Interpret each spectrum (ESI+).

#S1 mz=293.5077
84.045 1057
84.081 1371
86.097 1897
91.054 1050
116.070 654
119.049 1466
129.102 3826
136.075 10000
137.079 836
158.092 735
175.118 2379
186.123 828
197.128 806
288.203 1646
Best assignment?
Small ions: 86.097 C5H12N+, 84.081 C5H10N+, 84.045 C4H6NO+. Commonly read as 86.097 (leucine or isoleucine immonium), though other structures fit. RT = 182 s

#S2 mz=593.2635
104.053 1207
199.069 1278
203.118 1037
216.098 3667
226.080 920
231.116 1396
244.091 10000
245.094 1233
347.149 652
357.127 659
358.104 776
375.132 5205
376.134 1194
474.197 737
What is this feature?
Tentative formulas, best first: C28H41N4O8S+, score 0.21. RT = 85 s

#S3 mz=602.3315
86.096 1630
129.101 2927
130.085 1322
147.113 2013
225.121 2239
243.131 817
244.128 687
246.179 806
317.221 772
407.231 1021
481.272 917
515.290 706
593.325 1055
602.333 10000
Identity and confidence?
Small ions: 86.096 C5H12N+. Commonly read as 86.096 (leucine or isoleucine immonium), though other structures fit. RT = 159 s

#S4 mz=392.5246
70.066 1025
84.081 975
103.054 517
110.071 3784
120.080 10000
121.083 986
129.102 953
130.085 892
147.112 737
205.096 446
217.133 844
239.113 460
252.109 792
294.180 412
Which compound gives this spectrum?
Small ions: 84.081 C5H10N+, 70.066 C4H8N+. RT = 173 s

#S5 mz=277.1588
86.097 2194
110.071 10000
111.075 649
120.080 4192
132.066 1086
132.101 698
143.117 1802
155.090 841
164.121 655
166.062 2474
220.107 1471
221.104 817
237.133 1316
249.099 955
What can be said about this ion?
Small ions: 86.097 C5H12N+. Commonly read as 86.097 (leucine or isoleucine immonium), though other structures fit. RT = 48 s

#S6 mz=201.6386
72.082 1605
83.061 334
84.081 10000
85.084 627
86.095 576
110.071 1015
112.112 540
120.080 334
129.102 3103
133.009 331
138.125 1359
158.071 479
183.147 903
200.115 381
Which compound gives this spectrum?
Not annotated. RT = 28 s

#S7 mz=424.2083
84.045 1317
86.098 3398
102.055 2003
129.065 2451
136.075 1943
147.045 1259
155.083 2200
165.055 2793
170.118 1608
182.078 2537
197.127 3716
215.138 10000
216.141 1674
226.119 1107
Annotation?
Fragment formulas: 215.138 C10H19N2O3+, 197.127 C10H17N2O2+, 165.055 C9H9O3+, 155.083 C12H11+, 129.065 C5H9N2O2+, 102.055 C4H8NO2+. [M+H]+ of C20H29N3O7; a weak lead is Glu-Leu-Tyr, CC(C)CC(NC(=O)C(N)CCC(=O)O)C(=O)NC(Cc1ccc(O)cc1)C(=O)O or something close to it. Confidence 0.52. RT = 152 s.
Candidates for C20H29N3O7 [M+H]+, with the chance of each: Glu-Leu-Tyr, CC(C)CC(NC(=O)C(N)CCC(=O)O)C(=O)NC(Cc1ccc(O)cc1)C(=O)O (8%); Glu-Ile-Tyr, CCC(C)C(NC(=O)C(N)CCC(=O)O)C(=O)NC(Cc1ccc(O)cc1)C(=O)O (5%); none of these (87%)

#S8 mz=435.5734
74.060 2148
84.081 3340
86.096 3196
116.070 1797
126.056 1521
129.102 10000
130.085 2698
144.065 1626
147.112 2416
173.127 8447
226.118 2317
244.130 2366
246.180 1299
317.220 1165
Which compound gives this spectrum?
Small ions: 86.096 C5H12N+, 84.081 C5H10N+, 74.060 C3H8NO+. Commonly read as 86.096 (leucine or isoleucine immonium), 84.081 (lysine or pipecolate immonium), though other structures fit. RT = 175 s

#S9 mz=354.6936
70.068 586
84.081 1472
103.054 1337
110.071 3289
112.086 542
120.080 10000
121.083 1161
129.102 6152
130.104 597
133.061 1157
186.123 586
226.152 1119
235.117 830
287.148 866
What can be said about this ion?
Small ions: 84.081 C5H10N+. RT = 185 s

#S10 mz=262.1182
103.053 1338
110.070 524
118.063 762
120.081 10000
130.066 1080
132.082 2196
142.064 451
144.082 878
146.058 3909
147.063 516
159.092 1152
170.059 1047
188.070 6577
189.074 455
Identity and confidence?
Fragment formulas: 188.070 C11H10NO2+, 146.058 C9H8NO+, 120.081 C8H10N+, 103.053 C8H7+. Likely Glycyl-tryptophan, NCC(=O)NC(Cc1c[nH]c2ccccc12)C(=O)O or a close isomer (C13H15N3O3, [M+H]+). Likely class: Carboxylic acids and derivatives. Confidence 0.70. RT = 97 s.
Candidates for C13H15N3O3 [M+H]+, with the chance of each: Glycyl-tryptophan, NCC(=O)NC(Cc1c[nH]c2ccccc12)C(=O)O (70%); none of these (30%)

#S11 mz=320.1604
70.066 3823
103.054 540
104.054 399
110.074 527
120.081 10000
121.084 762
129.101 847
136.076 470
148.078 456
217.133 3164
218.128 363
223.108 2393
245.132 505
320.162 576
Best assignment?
Assigned ions: 217.133 C13H17N2O+, 120.081 C8H10N+, 70.066 C4H8N+. Likely Pro-Phe-Gly, O=C(O)CNC(=O)C(Cc1ccccc1)NC(=O)C1CCCN1 or a close isomer (C16H21N3O4, [M+H]+). Confidence 0.72. RT = 64 s.
Candidates for C16H21N3O4 [M+H]+, with the chance of each: Pro-Phe-Gly, O=C(O)CNC(=O)C(Cc1ccccc1)NC(=O)C1CCCN1 (72%); none of these (28%)

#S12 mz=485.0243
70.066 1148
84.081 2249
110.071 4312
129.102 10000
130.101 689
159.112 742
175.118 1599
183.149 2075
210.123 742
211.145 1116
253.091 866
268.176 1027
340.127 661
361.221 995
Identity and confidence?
Small ions: 84.081 C5H10N+, 70.066 C4H8N+. Commonly read as 84.081 (lysine or pipecolate immonium), though other structures fit. RT = 172 s

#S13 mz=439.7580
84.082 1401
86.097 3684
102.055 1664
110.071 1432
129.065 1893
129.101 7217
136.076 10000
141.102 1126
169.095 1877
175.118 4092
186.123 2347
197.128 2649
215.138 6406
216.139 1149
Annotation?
Small ions: 102.055 C4H8NO2+, 86.097 C5H12N+, 84.082 C5H10N+. Commonly read as 86.097 (leucine or isoleucine immonium), though other structures fit. RT = 182 s

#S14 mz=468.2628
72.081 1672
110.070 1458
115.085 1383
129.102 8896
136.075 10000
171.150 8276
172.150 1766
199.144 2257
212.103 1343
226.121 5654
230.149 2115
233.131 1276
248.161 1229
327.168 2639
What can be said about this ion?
Small ions: 115.085 C5H11N2O+, 72.081 C4H10N+. RT = 176 s

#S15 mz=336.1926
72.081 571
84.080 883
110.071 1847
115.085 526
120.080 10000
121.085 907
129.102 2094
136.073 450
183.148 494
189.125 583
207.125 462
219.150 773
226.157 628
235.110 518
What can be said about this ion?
Tentative formulas, best first: C14H30N3O4S+, score 0.09. Small ions: 115.085 C5H11N2O+, 84.080 C5H10N+, 72.081 C4H10N+. RT = 133 s

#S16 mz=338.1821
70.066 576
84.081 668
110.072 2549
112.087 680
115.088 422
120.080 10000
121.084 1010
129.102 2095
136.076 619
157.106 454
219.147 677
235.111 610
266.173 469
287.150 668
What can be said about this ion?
Small ions: 84.081 C5H10N+, 70.066 C4H8N+. RT = 131 s

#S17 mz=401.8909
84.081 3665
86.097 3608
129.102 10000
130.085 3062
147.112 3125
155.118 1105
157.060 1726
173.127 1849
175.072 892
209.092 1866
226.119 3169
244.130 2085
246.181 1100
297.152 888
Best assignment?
Small ions: 86.097 C5H12N+, 84.081 C5H10N+. Commonly read as 86.097 (leucine or isoleucine immonium), 84.081 (lysine or pipecolate immonium), though other structures fit. RT = 159 s

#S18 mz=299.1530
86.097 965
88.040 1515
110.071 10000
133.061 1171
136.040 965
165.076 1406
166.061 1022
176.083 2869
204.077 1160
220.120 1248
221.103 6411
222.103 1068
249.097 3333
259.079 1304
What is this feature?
Small ions: 88.040 C3H6NO2+, 86.097 C5H12N+. RT = 146 s

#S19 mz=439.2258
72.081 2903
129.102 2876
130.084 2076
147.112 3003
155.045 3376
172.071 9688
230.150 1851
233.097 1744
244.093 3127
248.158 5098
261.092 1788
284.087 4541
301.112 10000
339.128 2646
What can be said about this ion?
Small ions: 72.081 C4H10N+. RT = 88 s

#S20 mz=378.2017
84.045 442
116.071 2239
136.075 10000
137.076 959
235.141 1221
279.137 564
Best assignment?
Main product ions: 235.141 C13H19N2O2+, 136.075 C8H10NO+, 116.071 C5H10NO2+, 84.045 C4H6NO+. Likely Tyr-Val-Pro, CC(C)C(NC(=O)C(N)Cc1ccc(O)cc1)C(=O)N1CCCC1C(=O)O or a close isomer (C19H27N3O5, [M+H]+). Confidence 0.78. RT = 99 s.
Candidates for C19H27N3O5 [M+H]+, with the chance of each: Tyr-Val-Pro, CC(C)C(NC(=O)C(N)Cc1ccc(O)cc1)C(=O)N1CCCC1C(=O)O (78%); none of these (22%)

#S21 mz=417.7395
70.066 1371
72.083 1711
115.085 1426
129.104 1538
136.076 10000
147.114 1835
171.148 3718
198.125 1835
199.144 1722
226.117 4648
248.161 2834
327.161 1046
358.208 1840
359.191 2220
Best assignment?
Small ions: 115.085 C5H11N2O+, 70.066 C4H8N+. RT = 133 s

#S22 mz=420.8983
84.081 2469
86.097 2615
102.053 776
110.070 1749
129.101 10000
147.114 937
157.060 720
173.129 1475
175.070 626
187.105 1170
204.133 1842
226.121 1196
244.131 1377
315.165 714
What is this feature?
Small ions: 102.053 C4H8NO2+, 86.097 C5H12N+, 84.081 C5H10N+. Commonly read as 86.097 (leucine or isoleucine immonium), 84.081 (lysine or pipecolate immonium), though other structures fit. RT = 170 s

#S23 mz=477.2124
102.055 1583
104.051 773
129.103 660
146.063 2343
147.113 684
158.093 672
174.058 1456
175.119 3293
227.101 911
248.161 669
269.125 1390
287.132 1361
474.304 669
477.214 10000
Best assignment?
Main product ions: 174.058 C7H12NO2S+, 146.063 C6H12NOS+, 102.055 C4H8NO2+. Best ion formula, uncertain: C18H33N6O7S+. Confidence 0.68. RT = 48 s.
Candidates for C18H32N6O7S [M+H]+, with the chance of each: CSCCC(NC(C)=O)C(=O)NC(CCC(=O)O)C(=O)NC(CCCNC(=N)N)C(=O)O (in silico) (12%); none of these (88%)

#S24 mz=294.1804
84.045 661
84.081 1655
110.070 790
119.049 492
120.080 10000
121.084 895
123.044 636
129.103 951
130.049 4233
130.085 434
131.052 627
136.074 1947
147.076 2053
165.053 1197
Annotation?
Fragments: 147.076 C5H11N2O3+, 130.049 C5H8NO3+, 120.080 C8H10N+. Likely formula C15H23N3O3 ([M+H]+, ion C15H24N3O3+). Confidence 0.88. RT = 27 s.
Candidates for C15H23N3O3 [M+H]+, with the chance of each: phenylalanyllysine, NCCCCC(NC(=O)C(N)Cc1ccccc1)C(=O)O (39%); Lysylphenylalanine, NCCCCC(N)C(=O)NC(Cc1ccccc1)C(=O)O (25%); NC(CCCCNC(=O)C(N)Cc1ccccc1)C(=O)O (3%); none of these (33%)

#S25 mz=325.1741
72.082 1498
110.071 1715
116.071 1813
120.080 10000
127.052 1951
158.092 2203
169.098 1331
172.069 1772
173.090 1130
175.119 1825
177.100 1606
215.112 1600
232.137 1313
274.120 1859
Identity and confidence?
Small ions: 116.071 C5H10NO2+, 72.082 C4H10N+. RT = 83 s

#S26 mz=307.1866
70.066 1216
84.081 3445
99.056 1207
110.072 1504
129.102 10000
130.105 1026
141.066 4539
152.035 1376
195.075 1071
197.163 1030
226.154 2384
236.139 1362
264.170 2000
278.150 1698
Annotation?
Small ions: 99.056 C4H7N2O+, 84.081 C5H10N+, 70.066 C4H8N+. Commonly read as 84.081 (lysine or pipecolate immonium), though other structures fit. RT = 51 s

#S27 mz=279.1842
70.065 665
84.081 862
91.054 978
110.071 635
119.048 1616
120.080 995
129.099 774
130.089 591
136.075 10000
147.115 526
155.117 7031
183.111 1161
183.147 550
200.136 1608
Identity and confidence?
Small ions: 84.081 C5H10N+, 70.065 C4H8N+. RT = 40 s

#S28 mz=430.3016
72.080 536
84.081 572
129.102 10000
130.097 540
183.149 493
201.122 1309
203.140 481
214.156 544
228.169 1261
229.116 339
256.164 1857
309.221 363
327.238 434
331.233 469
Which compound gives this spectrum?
Small ions: 84.081 C5H10N+, 72.080 C4H10N+. RT = 113 s

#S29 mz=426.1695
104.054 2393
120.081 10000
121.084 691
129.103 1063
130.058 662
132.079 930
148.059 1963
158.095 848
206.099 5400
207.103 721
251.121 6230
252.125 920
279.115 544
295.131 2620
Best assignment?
Fragment formulas: 158.095 C11H12N+, 148.059 C5H10NO4+, 132.079 C9H10N+, 129.103 C6H13N2O+, 120.081 C8H10N+, 104.054 C4H10NS+. Likely Met-Phe-Glu, CSCCC(N)C(=O)NC(Cc1ccccc1)C(=O)NC(CCC(=O)O)C(=O)O or a close isomer (C19H27N3O6S, [M+H]+). Confidence 0.72. RT = 172 s.
Candidates for C19H27N3O6S [M+H]+, with the chance of each: Met-Phe-Glu, CSCCC(N)C(=O)NC(Cc1ccccc1)C(=O)NC(CCC(=O)O)C(=O)O (72%); none of these (28%)

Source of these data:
Source given for the study: food metagenome
Acquired on: maXis
Method: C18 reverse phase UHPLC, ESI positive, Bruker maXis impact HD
Setting: solid material, frozen
Extract: ethanol-water (19:1)
Material: Mackerel_raw
Title: GFOP - Food - Beverage - Data set 1
